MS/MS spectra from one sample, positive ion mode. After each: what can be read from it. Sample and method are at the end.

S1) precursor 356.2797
strong (>30%): 161.096 [C11H13O+ (C9H25NO3 lost)] 176.120 [C12H16O+•] 177.091 [C11H13O2+ (C9H25NO2 lost)] 249.185 296.296
medium (5-30%): 70.066 72.081 74.097 84.081 86.097 88.022 89.060 91.058 111.056 115.040 [C5H7O3+] 131.034 [C5H7O4+] 161.998 250.189
Best ion formula, uncertain: C20H38NO4+. Observed at 408 s.

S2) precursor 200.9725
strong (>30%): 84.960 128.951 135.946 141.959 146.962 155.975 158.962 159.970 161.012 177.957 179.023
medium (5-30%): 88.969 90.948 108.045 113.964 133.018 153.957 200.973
Reads as iron adduct ion (FeC5H7NO4+). Observed at 408 s.

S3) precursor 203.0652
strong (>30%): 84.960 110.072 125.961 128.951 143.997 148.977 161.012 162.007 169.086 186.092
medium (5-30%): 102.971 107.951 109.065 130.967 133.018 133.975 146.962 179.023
Fragments with one fitting formula: 110.072 C5H8N3+. Often a marker: 110.072 (histidine immonium); isomers are possible. Observed at 409 s.

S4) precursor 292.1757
strong (>30%): 57.071 [C4H9+] 89.060 [C4H9O2+] 95.086 [C7H11+ (C6H15NO6 lost)] 97.066 [C6H9O+ (C7H17NO5 lost)] 101.060 [C5H9O2+ (C8H17NO4 lost)] 111.081 [C7H11O+ (C6H15NO5 lost)] 113.060 [C6H9O2+ (C7H17NO4 lost)] 115.076 [C6H11O2+ (C7H15NO4 lost)] 125.060 [C7H9O2+ (C6H17NO4 lost)] 143.071 [C7H11O3+ (C6H15NO3 lost)] 157.086 [C8H13O3+ (C5H13NO3 lost)] 161.060 [C10H9O2+ (C3H17NO4 lost)] 181.086 [C10H13O3+ (C3H13NO3 lost)] 239.128 [C13H19O4+ (2 H2O + NH3 lost)]
medium (5-30%): 71.086 [C5H11+] 107.071 [C4H11O3+ (C9H15NO3 lost)] 139.076 [C8H11O2+ (C5H15NO4 lost)] 193.123 [C12H17O2+ (CH9NO4 lost)]
Best ion formula, uncertain: C13H26NO6+. Observed at 409 s.

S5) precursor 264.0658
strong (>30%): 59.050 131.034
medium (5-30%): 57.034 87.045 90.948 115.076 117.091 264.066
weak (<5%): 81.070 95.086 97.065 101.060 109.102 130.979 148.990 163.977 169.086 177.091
Fragments with one fitting formula: 117.091 C6H13O2+, 115.076 C6H11O2+, 87.045 C4H7O2+, 59.050 C3H7O+, 57.034 C3H5O+. Observed at 409 s.

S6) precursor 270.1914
strong (>30%): 57.071 [C4H9+] 59.050 [C3H7O+] 69.071 [C5H9+] 71.086 [C5H11+ (C6H17NO6 lost)] 81.071 [C6H9+ (C5H19NO6 lost)] 83.086 [C6H11+ (C5H17NO6 lost)] 85.102 [C6H13+ (C5H15NO6 lost)] 87.045 [C4H7O2+ (C7H21NO4 lost)] 89.060 [C4H9O2+ (C7H19NO4 lost)] 95.086 [C7H11+ (C4H17NO6 lost)] 103.076 [C5H11O2+ (C6H17NO4 lost)] 133.086 [C6H13O3+ (C5H15NO3 lost)] 240.233
medium (5-30%): 97.066 [C6H9O+ (C5H19NO5 lost)] 97.102 [C7H13+ (C4H15NO6 lost)] 103.040 [C4H7O3+ (C7H21NO3 lost)] 229.216 252.974
Best ion formula, uncertain: C11H28NO6+. The call may need more than this one scan. Observed at 409 s.
Chance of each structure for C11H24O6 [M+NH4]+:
  0.33 2,5,8,11,14-Pentaoxahexadecan-16-ol, COCCOCCOCCOCCOCCO
  0.67 other

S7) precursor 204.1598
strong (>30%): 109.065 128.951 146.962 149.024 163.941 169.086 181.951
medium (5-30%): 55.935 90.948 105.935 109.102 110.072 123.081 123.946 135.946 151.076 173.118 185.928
Best ion formula, uncertain: C10H22NO3+. The call may need more than this one scan. Much of the strong signal is not assigned to this ion. Observed at 409 s.

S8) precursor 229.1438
strong (>30%): 57.071 [C4H9+ (C8H12O4 lost)] 71.086 [C5H11+ (C7H10O4 lost)] 89.060 [C4H9O2+ (C8H12O2 lost)] 95.086 [C7H11+ (C5H10O4 lost)] 105.034 [C7H5O+ (C5H16O3 lost)] 107.086 [C8H11+ (C4H10O4 lost)] 108.045 109.102 [C8H13+ (C4H8O4 lost)] 115.965 123.081 [C8H11O+ (C4H10O3 lost)] 151.039 169.086 [C9H13O3+ (C3H8O lost)] 229.142 [C12H21O4+ (precursor)]
medium (5-30%): 81.071 [C6H9+ (C6H12O4 lost)] 83.086 [C6H11+ (C6H10O4 lost)] 85.102 [C6H13+ (C6H8O4 lost)] 115.076 [C6H11O2+ (C6H10O2 lost)] 149.060 [C9H9O2+ (C3H12O2 lost)]
Best ion formula, uncertain: C12H21O4+. Observed at 410 s.

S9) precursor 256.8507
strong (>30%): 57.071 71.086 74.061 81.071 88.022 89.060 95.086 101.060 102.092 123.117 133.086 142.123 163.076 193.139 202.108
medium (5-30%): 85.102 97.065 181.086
No confident match or formula. Observed at 410 s.

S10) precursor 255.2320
strong (>30%): 57.071 [C4H9+ (C12H22O2 lost)] 69.071 [C5H9+ (C11H22O2 lost)] 71.086 [C5H11+ (C11H20O2 lost)] 74.061 83.086 [C6H11+ (C10H20O2 lost)] 87.045 [C4H7O2+ (C12H24 lost)] 89.060 133.086 151.097 163.076 207.016 213.923
medium (5-30%): 81.071 [C6H9+ (C10H22O2 lost)] 88.022 95.086 [C7H11+ (C9H20O2 lost)] 97.102 [C7H13+ (C9H18O2 lost)] 205.001 239.148
Ion formula C16H31O2+; adduct and structure open. Observed at 410 s.

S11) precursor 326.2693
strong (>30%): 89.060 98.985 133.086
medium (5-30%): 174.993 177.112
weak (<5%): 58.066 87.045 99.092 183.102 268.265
Fragments with one fitting formula: 133.086 C6H13O3+, 89.060 C4H9O2+. Often a marker: 133.086 (polyethylene glycol unit), 89.060 (polyethylene glycol unit); isomers are possible. Observed at 410 s.

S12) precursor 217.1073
strong (>30%): 90.948 111.045 [C6H7O2+ (C4H10O3 lost)] 128.951 155.071 [C8H11O3+ (C2H6O2 lost)] 173.081 [C8H13O4+ (C2H4O lost)] 217.107 [C10H17O5+ (precursor)]
medium (5-30%): 55.935 69.071 [C5H9+ (C5H8O5 lost)] 72.938 89.060 [C4H9O2+ (C6H8O3 lost)] 101.060 [C5H9O2+ (C5H8O3 lost)] 111.117 [C8H15+ (C2H2O5 lost)] 129.055 [C6H9O3+ (C4H8O2 lost)] 131.951 146.962 149.961 157.966 175.976
Best ion formula, uncertain: C10H17O5+. Observed at 410 s.

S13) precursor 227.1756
strong (>30%): 100.113 [C6H14N+ (C6H9NO2 lost)] 163.941 209.166 [C12H21N2O+ (H2O lost)] 227.176 [C12H23N2O2+ (precursor)]
medium (5-30%): 57.071 [C4H9+ (C8H14N2O2 lost)] 59.050 [C3H7O+ (C9H16N2O lost)] 69.071 [C5H9+ (C7H14N2O2 lost)] 81.071 [C6H9+ (C6H14N2O2 lost)] 83.086 [C6H11+ (C6H12N2O2 lost)] 89.060 93.071 [C7H9+ (C5H14N2O2 lost)] 95.086 [C7H11+ (C5H12N2O2 lost)] 103.076 [C5H11O2+ (C7H12N2 lost)] 123.081 [C8H11O+ (C4H12N2O lost)] 149.060 163.965 181.951 203.939
Best ion formula, uncertain: C12H23N2O2+. Observed at 411 s.

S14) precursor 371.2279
strong (>30%): 89.060 [C4H9O2+] 133.086 [C6H13O3+]
medium (5-30%): 73.048 87.045 [C4H7O2+] 91.058 129.055 [C6H9O3+] 285.010
weak (<5%): 57.071 71.086 90.064 101.060 111.045 [C6H7O2+] 147.066 177.113 268.264 286.010
Likely Octaethylene glycol, OCCOCCOCCOCCOCCOCCOCCOCCO (C16H34O9, [M+H]+). Observed at 411 s.
Chance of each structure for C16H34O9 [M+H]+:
  0.87 Octaethylene glycol, OCCOCCOCCOCCOCCOCCOCCOCCO
  0.13 other

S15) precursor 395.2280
strong (>30%): 87.045 [C4H7O2+]
medium (5-30%): 86.097 89.060 [C4H9O2+] 113.060 [C6H9O2+]
weak (<5%): 59.050 [C3H7O+] 67.055 69.034 69.046 70.066 72.082 73.029 [C3H5O2+] 73.066 84.082 88.048 95.050 129.103 131.071 133.086
Likely formula C18H34O9 ([M+H]+, ion C18H35O9+). Observed at 411 s.
Chance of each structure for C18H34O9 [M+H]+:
  0.17 C=COCCOCCOCCOCCOCCOCCOCCOC(C)=O
  0.05 C=COCCOCCOCCOCCOCCOCCOCCC(=O)OC
  0.04 C#COCCOCCOCCOCCOCCOCCOCCOCCO
  0.03 CC(=O)OCCOCCOCCOCCOCCOCC1COC(C)(C)O1 (in silico)
  0.71 other

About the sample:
Source given for the study: environmental samples
Material: fracking fluid
Method: amino acid targeted analysis
Title: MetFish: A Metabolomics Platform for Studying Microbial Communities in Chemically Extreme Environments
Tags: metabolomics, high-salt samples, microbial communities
